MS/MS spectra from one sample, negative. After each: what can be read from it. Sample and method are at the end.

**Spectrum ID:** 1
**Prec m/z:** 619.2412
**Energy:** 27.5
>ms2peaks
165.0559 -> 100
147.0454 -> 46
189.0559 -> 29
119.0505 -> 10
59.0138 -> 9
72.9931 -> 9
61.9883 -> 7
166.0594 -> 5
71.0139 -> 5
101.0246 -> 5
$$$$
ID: Fragments with one fitting formula: 72.9931 C2HO3-, 59.0138 C2H3O2-. No confident formula. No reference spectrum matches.

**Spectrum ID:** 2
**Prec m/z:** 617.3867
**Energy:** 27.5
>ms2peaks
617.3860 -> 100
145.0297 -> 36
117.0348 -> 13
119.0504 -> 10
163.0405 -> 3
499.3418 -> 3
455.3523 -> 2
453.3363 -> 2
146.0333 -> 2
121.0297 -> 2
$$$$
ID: [M-H]- of C39H54O6; a weak lead is 3-O-E-p-coumaroyl alphitolic acid, C=C(C)C1CCC2(C(=O)O)CCC3(C)C(CCC4C5(C)CC(O)C(OC(=O)C=Cc6ccc(O)cc6)C(C)(C)C5CCC43C)C12 or something close to it. Class: Prenol lipids.
Peaks: 117.0348 C8H5O-; 119.0504 C8H7O-; 121.0297 C7H5O2-; 145.0297 C9H5O2-; 163.0405 C9H7O3-; 455.3523 C30H47O3-; 617.3860 C39H53O6- precursor
Ranked candidates for C39H54O6 [M-H]-: 3-O-cis-Coumaroylmaslinic acid, CC1(C)CCC2(C(=O)O)CCC3(C)C(=CCC4C5(C)CC(O)C(OC(=O)C=Cc6ccc(O)cc6)C(C)(C)C5CCC43C)C2C1 (10%); CC1CCC2(C(=O)O)CCC3(C)C(=CCC4C5(C)CC(O)C(OC(=O)C=Cc6ccc(O)cc6)C(C)(C)C5CCC43C)C2C1C (5%); 3-O-E-p-coumaroyl alphitolic acid, C=C(C)C1CCC2(C(=O)O)CCC3(C)C(CCC4C5(C)CC(O)C(OC(=O)C=Cc6ccc(O)cc6)C(C)(C)C5CCC43C)C12 (5%); CC1CC(C(=O)O)C2CCC3(C)C(=CCC4C5(C)CC(O)C(OC(=O)C=Cc6ccc(O)cc6)C(C)(C)C5CCC43C)C2C1C (4%); something else (76%)

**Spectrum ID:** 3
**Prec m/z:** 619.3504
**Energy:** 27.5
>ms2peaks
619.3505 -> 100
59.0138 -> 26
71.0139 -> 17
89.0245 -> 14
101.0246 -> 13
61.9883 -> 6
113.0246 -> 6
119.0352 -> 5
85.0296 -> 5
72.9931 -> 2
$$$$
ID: Fragments with one fitting formula: 119.0352 C4H7O4-, 113.0246 C5H5O3-, 101.0246 C4H5O3-, 89.0245 C3H5O3-, 85.0296 C4H5O2-, 72.9931 C2HO3-, 71.0139 C3H3O2-, 59.0138 C2H3O2-. Often a marker: 113.0246 (hexuronic acid or hexose fragment), 89.0245 (lactate); isomers are possible. No confident formula. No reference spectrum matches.

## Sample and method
Species named by the depositors: Ziziphus jujuba
Instrument: Q Exactive
Dataset: Reference metabolome of Ziziphus jujuba, several tissues, redundant spectra removed
